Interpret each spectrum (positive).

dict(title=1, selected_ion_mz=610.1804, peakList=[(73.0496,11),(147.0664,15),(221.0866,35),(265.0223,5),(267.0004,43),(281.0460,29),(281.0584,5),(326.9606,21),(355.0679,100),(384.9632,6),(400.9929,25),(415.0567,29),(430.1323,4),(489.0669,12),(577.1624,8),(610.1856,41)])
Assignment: Likely siloxane background ion. (p = 0.95). tR 21.6 min.

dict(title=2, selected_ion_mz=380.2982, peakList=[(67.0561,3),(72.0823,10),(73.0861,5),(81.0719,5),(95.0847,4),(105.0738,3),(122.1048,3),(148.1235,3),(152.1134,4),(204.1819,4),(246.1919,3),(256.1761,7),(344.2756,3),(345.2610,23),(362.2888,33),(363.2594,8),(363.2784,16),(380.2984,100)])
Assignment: Best ion formula, uncertain: C22H39N2O3+. The selected precursor is its M+1 isotope peak. tR 21.6 min.

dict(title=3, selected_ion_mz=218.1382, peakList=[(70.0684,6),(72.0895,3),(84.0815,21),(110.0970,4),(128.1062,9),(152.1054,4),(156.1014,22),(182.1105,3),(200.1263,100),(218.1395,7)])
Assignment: Best ion formula, uncertain: C10H20NO4+. Another ion of the same compound would help confirm this. tR 21.5 min.

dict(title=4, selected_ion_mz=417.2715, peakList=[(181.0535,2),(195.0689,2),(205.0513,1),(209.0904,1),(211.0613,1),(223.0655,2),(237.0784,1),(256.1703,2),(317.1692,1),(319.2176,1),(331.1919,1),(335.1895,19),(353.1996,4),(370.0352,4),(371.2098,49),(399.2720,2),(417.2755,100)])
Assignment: Ion formula C22H38N2NaO4+; adduct and structure open. Another ion of the same compound would help confirm this. tR 21.6 min.

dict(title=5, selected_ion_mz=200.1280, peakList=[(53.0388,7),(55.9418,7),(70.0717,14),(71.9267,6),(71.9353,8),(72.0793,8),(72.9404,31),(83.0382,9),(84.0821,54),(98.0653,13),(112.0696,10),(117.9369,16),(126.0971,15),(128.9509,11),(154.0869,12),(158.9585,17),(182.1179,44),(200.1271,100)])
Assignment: Likely formula C10H17NO3 ([M+H]+, ion C10H18NO3+). tR 21.5 min.

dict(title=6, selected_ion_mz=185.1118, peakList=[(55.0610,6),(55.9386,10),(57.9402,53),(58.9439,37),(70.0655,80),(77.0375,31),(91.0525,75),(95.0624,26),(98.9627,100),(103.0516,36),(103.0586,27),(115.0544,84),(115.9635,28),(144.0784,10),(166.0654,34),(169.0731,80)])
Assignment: Low-mass fragments fit 70.0655 C4H8N+. tR 21.6 min.

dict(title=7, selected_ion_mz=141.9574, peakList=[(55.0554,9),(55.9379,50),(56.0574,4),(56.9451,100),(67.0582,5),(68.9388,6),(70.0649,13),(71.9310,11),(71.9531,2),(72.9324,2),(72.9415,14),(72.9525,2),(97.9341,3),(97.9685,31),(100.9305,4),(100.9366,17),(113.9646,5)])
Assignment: Likely inorganic or metal-containing ion. (p = 0.80). tR 21.6 min.

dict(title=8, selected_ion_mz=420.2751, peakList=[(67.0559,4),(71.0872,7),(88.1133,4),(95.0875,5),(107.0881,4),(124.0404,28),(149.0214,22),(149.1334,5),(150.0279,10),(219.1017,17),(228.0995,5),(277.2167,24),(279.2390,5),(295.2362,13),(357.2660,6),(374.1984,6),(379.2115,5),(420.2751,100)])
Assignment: Best ion formula, uncertain: C24H38NO5+. tR 21.5 min.

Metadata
Source given for the study: vinegar
Acquired on: Agilent 5977B,  TripleTOF5600
Sample metadata: material: commercial vinegar
Dataset: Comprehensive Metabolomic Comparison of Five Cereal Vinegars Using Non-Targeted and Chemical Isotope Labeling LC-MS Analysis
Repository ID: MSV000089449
